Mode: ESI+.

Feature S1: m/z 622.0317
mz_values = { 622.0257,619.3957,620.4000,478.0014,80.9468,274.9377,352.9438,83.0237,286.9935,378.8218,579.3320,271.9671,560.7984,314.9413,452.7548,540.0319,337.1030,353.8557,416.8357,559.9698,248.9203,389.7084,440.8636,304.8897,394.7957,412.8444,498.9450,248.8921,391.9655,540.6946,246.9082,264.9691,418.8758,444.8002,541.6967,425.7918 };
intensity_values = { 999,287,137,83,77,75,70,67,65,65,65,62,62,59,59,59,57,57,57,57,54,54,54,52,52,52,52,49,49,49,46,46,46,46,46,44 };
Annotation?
No annotation. tR 431 s.

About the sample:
Instrument: maXis
Run type: blank
Data set: CalTech murine model autism study 2nd set
